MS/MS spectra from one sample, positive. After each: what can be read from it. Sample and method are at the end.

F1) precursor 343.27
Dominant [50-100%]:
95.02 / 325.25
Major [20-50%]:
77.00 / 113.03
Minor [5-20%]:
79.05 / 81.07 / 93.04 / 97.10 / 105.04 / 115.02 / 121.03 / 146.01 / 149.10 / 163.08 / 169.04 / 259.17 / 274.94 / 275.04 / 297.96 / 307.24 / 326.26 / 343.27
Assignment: Ion formula probably C20H39O2S+. Eluted at 3.5 min.
Structure candidates for C20H38O2S [M+H]+, most likely first: CCCCCC=CCC=CCCCCCCCCS(=O)CCO (in silico) (0.10) | other (0.90)

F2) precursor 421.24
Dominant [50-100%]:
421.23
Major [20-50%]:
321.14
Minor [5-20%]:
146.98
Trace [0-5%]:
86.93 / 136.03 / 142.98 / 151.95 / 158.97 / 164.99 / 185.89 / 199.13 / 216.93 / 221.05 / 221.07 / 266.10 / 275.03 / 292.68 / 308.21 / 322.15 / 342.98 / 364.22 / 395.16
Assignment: [M+Na]+ of C18H39O7P; best candidate, uncertain: Tri(butoxyethyl)phosphate, CCCCOCCOP(=O)(OCCOCCCC)OCCOCCCC. Eluted at 5.8 min.
Structure candidates for C18H39O7P [M+Na]+, most likely first: Tri(butoxyethyl)phosphate, CCCCOCCOP(=O)(OCCOCCCC)OCCOCCCC (0.67) | other (0.33)

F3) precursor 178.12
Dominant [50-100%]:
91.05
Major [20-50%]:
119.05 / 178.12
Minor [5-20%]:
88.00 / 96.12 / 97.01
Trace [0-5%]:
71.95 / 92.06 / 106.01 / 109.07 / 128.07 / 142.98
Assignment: Ion formula probably C11H16NO+. This scan alone may not settle the call. Eluted at 3.4 min.

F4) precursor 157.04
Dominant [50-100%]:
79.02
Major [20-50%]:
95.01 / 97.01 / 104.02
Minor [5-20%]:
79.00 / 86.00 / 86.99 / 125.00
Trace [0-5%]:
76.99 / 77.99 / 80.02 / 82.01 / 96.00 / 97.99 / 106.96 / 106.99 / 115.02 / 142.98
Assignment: Ion formula probably C4H13O2S2+. The call may need more than this one scan. Eluted at 8.2 min.

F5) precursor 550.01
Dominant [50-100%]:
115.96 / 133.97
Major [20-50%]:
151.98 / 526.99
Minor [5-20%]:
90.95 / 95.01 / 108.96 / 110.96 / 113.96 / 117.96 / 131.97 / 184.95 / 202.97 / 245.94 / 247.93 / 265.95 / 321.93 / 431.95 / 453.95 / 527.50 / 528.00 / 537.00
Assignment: Reads as inorganic or metal-containing ion. Eluted at 7.9 min.

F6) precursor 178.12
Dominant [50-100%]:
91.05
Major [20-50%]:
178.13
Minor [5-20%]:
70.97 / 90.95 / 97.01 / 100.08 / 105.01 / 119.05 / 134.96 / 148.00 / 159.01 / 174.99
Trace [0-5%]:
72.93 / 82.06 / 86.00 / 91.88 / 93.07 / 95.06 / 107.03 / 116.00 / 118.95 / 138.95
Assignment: Ion formula probably C11H16NO+. Eluted at 0.7 min.

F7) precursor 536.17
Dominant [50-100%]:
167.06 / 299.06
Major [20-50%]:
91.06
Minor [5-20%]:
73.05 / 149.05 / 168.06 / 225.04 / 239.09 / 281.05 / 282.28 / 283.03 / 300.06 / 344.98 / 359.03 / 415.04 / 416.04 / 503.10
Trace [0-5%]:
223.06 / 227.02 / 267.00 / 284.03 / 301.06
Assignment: Reads as siloxane background ion. Eluted at 6.2 min.

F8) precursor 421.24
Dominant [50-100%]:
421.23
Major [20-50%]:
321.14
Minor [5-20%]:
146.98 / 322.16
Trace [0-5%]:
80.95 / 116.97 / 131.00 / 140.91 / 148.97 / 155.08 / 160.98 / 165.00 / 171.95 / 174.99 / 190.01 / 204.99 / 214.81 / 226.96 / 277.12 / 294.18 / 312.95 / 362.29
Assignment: Ion formula probably C18H39NaO7P+. Eluted at 6.2 min.

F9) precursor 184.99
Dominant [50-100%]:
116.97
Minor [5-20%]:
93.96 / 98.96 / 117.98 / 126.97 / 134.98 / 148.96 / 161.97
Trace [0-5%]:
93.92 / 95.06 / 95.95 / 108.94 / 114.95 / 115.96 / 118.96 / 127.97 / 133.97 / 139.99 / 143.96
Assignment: Reads as inorganic or metal-containing ion. Eluted at 5.9 min.

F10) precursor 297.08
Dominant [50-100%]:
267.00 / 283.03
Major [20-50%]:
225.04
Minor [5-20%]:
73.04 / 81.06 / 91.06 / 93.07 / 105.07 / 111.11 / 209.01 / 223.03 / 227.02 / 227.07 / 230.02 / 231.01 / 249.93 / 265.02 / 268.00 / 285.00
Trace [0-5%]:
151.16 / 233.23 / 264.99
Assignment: Reads as siloxane background ion. This scan alone may not settle the call. Eluted at 4.1 min.

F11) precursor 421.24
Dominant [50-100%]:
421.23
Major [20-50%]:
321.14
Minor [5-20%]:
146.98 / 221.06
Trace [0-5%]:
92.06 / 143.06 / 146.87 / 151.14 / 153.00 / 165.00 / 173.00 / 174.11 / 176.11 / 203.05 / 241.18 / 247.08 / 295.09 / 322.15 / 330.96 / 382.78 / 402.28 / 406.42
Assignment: [M+Na]+ of C18H39O7P; best candidate, uncertain: Tri(butoxyethyl)phosphate, CCCCOCCOP(=O)(OCCOCCCC)OCCOCCCC. Eluted at 4.0 min.
Structure candidates for C18H39O7P [M+Na]+, most likely first: Tri(butoxyethyl)phosphate, CCCCOCCOP(=O)(OCCOCCCC)OCCOCCCC (0.84) | other (0.16)

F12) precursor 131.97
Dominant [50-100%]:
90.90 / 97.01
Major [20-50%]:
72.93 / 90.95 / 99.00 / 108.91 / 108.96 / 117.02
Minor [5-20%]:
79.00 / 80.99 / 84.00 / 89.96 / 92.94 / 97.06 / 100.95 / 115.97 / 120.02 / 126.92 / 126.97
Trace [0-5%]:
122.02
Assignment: Reads as inorganic or metal-containing ion. This scan alone may not settle the call. Eluted at 7.9 min.

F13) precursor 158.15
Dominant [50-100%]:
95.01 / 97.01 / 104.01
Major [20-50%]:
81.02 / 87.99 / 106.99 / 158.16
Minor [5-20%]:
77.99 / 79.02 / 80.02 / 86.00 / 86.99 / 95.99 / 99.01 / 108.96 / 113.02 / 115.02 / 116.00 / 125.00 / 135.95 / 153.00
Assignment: Ion formula probably C9H20NO+. The call may need more than this one scan. Eluted at 3.2 min.

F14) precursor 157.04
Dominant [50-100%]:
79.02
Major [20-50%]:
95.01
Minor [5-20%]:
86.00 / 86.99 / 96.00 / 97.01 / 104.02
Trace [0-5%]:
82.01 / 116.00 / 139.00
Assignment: Composition C4H13O2S2+; not identified further. This scan alone may not settle the call. Eluted at 2.4 min.

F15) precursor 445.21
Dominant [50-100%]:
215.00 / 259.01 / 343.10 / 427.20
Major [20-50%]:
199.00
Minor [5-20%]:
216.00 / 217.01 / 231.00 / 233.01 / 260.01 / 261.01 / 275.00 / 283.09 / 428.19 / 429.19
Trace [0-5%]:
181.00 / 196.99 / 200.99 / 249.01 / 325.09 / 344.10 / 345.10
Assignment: Ion formula probably C19H34NaO10+. This scan alone may not settle the call. Eluted at 2.7 min.
Structure candidates for C19H34O10 [M+Na]+, most likely first: 1-Octen-3-yl primeveroside, C=CC(CCCCC)OC1OC(COC2OCC(O)C(O)C2O)C(O)C(O)C1O (0.22) | other (0.78)

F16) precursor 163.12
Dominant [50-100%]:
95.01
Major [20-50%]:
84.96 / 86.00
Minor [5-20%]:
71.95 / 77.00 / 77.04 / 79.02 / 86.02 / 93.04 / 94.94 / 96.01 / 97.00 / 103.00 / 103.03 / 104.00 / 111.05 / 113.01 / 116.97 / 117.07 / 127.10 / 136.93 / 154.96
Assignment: Ion formula probably C8H19OS+. The call may need more than this one scan. Eluted at 2.3 min.

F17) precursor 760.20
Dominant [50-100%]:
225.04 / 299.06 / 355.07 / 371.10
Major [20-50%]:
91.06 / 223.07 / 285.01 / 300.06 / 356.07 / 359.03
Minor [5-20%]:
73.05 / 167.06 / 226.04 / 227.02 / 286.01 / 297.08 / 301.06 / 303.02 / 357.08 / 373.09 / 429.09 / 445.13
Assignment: Reads as siloxane background ion. Eluted at 6.4 min.

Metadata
MS platform: Maxis II HD Bruker q-TOF
Study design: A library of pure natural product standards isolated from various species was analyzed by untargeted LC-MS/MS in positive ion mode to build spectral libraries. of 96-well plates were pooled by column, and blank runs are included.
This injection: run type: blank
Data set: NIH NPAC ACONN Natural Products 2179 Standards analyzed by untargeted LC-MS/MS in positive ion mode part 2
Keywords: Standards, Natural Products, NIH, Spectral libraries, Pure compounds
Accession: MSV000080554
